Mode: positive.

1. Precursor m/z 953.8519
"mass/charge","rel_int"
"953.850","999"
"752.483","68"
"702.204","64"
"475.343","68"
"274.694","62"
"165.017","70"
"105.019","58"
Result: Ion formula C60H114NaO6+; adduct and structure open. This ion alone may not settle the call.

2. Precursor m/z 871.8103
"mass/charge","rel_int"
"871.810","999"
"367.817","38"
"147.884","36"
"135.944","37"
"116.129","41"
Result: Best ion formula, uncertain: C55H108NaO5+. This ion alone may not settle the call.

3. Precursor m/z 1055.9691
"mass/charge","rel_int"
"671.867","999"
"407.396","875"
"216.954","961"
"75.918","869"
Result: Ion formula C67H127N2O6+; adduct and structure open. This ion alone may not settle the call.

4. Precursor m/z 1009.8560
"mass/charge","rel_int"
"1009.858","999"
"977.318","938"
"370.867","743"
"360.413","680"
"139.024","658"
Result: Ion formula C63H118KO6+; adduct and structure open. This ion alone may not settle the call. Some main peaks are unassigned, so the spectrum may be mixed.

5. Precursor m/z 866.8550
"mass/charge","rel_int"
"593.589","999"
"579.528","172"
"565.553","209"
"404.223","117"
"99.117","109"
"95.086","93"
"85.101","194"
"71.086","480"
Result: Best ion formula, uncertain: C55H112NO5+.
Peak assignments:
- 71.086 C5H11+
- 85.101 C6H13+
- 95.086 C7H11+
- 99.117 C7H15+
- 565.553 C37H73O3+
- 593.589 C39H77O3+

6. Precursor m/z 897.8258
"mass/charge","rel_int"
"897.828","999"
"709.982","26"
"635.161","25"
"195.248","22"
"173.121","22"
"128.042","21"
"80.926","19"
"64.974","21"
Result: Best ion formula, uncertain: C57H110NaO5+. This ion alone may not settle the call.

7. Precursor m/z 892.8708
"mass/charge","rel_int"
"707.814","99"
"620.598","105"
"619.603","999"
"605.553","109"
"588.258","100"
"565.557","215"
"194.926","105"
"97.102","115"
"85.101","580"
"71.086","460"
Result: Best ion formula, uncertain: C57H114NO5+.
Peak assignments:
- 71.086 C5H11+
- 85.101 C6H13+
- 97.102 C7H13+
- 565.557 C37H73O3+
- 619.603 C41H79O3+
- 620.598 C40H78NO3+

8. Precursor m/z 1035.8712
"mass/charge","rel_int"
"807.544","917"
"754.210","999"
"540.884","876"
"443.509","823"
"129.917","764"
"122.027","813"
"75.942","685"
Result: Ion formula C65H120KO6+; adduct and structure open. This ion alone may not settle the call. Some main peaks are unassigned, so the spectrum may be mixed.

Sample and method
Species: Homo sapiens
Mass spectrometer: Thermo Q Exactive Orbitrap
Preparation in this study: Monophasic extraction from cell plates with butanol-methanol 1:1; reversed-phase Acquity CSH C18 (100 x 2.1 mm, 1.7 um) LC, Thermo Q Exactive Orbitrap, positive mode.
Material: prostate cancer cells
Extract: butanol-methanol 1:1
Strain: 22Rv1
Genotype: THEM6 knockout 1 (CRISPR)
This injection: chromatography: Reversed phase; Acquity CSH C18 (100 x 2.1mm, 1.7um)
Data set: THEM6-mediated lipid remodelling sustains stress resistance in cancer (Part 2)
